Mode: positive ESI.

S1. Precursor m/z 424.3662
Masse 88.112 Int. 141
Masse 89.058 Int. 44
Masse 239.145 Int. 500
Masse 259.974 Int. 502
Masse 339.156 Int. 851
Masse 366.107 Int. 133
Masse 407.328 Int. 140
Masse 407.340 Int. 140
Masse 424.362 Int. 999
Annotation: Losses from the precursor: NH3 to 407.340. Low-mass fragments fit 88.112 C5H14N+. Observed at 951 s.

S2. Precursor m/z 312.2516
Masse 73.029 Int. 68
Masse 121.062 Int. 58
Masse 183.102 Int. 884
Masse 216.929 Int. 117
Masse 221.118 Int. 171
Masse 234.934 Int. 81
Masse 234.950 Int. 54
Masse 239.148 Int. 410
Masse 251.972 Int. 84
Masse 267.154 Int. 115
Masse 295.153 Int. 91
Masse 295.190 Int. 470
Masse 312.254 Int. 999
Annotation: Ion formula probably C18H34NO3+. Observed at 957 s.

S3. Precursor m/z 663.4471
Masse 439.216 Int. 49
Masse 495.269 Int. 216 C30H40O4P+
Masse 551.330 Int. 138 C34H48O4P+
Masse 562.382 Int. 42
Masse 562.407 Int. 132
Masse 576.426 Int. 141
Masse 607.394 Int. 369 C38H56O4P+ loss of C4H8
Masse 663.455 Int. 999 C42H64O4P+ (precursor)
Annotation: [M+H]+ of C42H63O4P; probably Tris(2,4-di-tert-butylphenyl)phosphate, CC(C)(C)c1ccc(OP(=O)(Oc2ccc(C(C)(C)C)cc2C(C)(C)C)Oc2ccc(C(C)(C)C)cc2C(C)(C)C)c(C(C)(C)C)c1 or a near isomer. Class: Organic phosphoric acids and derivatives. Estimated probability 0.89. Observed at 987 s.
Structure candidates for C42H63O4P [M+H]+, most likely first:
0.44 Tris(2,4-di-tert-butylphenyl)phosphate, CC(C)(C)c1ccc(OP(=O)(Oc2ccc(C(C)(C)C)cc2C(C)(C)C)Oc2ccc(C(C)(C)C)cc2C(C)(C)C)c(C(C)(C)C)c1
0.56 none of these

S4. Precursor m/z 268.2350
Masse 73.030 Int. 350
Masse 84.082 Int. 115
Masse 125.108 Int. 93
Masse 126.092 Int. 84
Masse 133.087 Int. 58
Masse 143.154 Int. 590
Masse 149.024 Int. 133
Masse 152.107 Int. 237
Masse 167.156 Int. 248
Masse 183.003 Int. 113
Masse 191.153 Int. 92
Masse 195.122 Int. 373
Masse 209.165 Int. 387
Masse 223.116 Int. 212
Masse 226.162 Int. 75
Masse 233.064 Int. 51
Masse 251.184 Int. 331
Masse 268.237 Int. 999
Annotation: Low-mass fragments fit 143.154 C8H19N2+. Observed at 1002 s.

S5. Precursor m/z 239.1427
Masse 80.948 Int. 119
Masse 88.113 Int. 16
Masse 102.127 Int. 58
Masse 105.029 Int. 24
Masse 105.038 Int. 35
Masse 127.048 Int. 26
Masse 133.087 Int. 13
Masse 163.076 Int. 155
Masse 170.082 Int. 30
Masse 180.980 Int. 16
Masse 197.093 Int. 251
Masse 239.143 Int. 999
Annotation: Low-mass fragments fit 102.127 C6H16N+, 88.113 C5H14N+. Observed at 1005 s.

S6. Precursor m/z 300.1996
Masse 88.113 Int. 75
Masse 89.060 Int. 48 C4H9O2+
Masse 133.086 Int. 92 C6H13O3+
Masse 180.977 Int. 169
Masse 195.990 Int. 64
Masse 240.015 Int. 159
Masse 240.989 Int. 71
Masse 283.175 Int. 999 C12H27O7+ loss of NH3
Masse 300.201 Int. 336 C12H30NO7+ (precursor)
Annotation: [M+NH4]+ of C12H26O7; probably Hexaethylene glycol, OCCOCCOCCOCCOCCOCCO or a near isomer. Class: Organooxygen compounds. Estimated probability 0.77. Observed at 1037 s.
Structure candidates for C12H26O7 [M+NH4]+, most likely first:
0.45 Hexaethylene glycol, OCCOCCOCCOCCOCCOCCO
0.55 none of these

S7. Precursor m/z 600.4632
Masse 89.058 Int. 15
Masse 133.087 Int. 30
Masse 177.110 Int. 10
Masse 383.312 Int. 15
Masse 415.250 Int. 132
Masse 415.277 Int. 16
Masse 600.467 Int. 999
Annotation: Ion formula probably C30H66NO10+. A better scan would help confirm this. Observed at 1040 s.

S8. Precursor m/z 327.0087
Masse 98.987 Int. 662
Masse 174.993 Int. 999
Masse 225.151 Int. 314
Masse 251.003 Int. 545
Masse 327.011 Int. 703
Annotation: Ion formula probably C9H19Cl3O4P+. A better scan would help confirm this. Observed at 1071 s.

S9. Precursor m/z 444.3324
Masse 121.068 Int. 22
Masse 133.085 Int. 25
Masse 165.090 Int. 39
Masse 227.136 Int. 22
Masse 233.187 Int. 35
Masse 277.215 Int. 60
Masse 315.180 Int. 301 C16H27O6+
Masse 384.000 Int. 22
Masse 399.223 Int. 30
Masse 427.308 Int. 442 C24H43O6+ loss of NH3
Masse 444.332 Int. 999 C24H46NO6+ (precursor)
Annotation: [M+NH4]+ of C24H42O6; a weak lead is CC(C)(C)CC(C)(C)c1ccc(OCCOCCOCCOCCOCCO)cc1 or something close to it. Class: Benzene and substituted derivatives. Estimated probability 0.52. Observed at 1072 s.
Structure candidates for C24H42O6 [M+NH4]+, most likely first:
0.44 CC(C)(C)CC(C)(C)c1ccc(OCCOCCOCCOCCOCCO)cc1
0.56 none of these

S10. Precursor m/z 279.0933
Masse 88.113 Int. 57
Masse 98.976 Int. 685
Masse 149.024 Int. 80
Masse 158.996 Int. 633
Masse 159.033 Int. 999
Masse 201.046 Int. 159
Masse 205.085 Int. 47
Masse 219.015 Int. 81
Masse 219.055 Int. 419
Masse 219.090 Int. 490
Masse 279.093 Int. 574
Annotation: Likely metal adduct ion. Estimated probability 0.62. Observed at 1076 s.

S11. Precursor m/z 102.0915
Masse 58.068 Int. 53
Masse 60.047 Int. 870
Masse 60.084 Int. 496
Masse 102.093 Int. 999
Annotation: Ion formula probably C5H12NO+. Observed at 1076 s.

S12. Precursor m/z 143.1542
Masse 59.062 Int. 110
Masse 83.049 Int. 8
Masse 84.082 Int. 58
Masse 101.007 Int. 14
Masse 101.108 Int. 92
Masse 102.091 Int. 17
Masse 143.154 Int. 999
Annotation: Ion C8H19N2+, likely [M+H]+ of C8H18N2; structure open. Observed at 1077 s.

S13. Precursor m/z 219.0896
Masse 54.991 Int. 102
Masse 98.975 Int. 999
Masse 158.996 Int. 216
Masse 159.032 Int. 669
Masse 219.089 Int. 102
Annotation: Likely metal adduct ion. Estimated probability 0.71. Observed at 1077 s.

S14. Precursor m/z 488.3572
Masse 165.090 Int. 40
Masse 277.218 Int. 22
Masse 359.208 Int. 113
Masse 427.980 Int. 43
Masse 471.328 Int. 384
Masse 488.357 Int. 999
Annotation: Ion formula probably C26H50NO7+. A better scan would help confirm this. Observed at 1094 s.

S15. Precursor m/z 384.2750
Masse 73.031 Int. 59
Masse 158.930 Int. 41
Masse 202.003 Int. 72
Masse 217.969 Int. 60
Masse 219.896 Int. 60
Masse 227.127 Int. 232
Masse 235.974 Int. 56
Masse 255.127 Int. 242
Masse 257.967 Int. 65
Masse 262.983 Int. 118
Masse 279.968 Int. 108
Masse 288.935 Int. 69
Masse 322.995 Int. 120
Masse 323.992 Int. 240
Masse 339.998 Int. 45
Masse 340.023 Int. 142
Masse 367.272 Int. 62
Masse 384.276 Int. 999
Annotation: Ion formula probably C21H38NO5+. A better scan would help confirm this. Observed at 1099 s.

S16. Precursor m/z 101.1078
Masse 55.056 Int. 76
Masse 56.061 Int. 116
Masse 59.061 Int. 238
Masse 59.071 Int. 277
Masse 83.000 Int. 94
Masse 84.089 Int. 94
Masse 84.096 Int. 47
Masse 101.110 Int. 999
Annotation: Losses from the precursor: C3H6 to 59.061. Low-mass fragments fit 59.061 C2H7N2+. Observed at 1099 s.

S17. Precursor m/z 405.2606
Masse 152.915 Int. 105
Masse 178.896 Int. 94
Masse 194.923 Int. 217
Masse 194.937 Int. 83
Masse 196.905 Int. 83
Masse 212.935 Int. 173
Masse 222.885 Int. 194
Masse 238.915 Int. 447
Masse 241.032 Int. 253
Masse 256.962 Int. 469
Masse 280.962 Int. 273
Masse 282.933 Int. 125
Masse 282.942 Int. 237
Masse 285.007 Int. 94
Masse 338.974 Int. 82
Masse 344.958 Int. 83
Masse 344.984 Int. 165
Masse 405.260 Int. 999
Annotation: Composition C22H38NaO5+; not identified further. This ion alone may not settle the call. Much of the strong signal is not assigned to this ion. Observed at 1103 s.

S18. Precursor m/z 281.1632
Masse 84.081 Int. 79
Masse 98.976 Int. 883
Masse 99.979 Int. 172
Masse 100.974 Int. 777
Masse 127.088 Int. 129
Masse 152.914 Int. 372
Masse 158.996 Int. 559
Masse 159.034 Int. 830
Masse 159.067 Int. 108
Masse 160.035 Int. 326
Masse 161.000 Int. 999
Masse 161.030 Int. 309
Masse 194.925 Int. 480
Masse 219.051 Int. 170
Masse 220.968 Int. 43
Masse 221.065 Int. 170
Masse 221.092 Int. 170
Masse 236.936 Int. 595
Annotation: Low-mass fragments fit 127.088 C6H11N2O+, 84.081 C5H10N+. Observed at 1149 s.

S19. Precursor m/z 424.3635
Masse 88.113 Int. 101
Masse 214.005 Int. 45
Masse 214.995 Int. 124
Masse 215.996 Int. 181
Masse 239.150 Int. 440 C10H23O6+
Masse 259.984 Int. 50
Masse 364.029 Int. 235
Masse 407.338 Int. 155 C22H47O6+ loss of NH3
Masse 424.363 Int. 999 C22H50NO6+ (precursor)
Annotation: Ion formula probably C22H50NO6+. Estimated probability 0.63. Observed at 1152 s.

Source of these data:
Method: QTOF positive mode
Run type: standard
Material: lipid standards
Study: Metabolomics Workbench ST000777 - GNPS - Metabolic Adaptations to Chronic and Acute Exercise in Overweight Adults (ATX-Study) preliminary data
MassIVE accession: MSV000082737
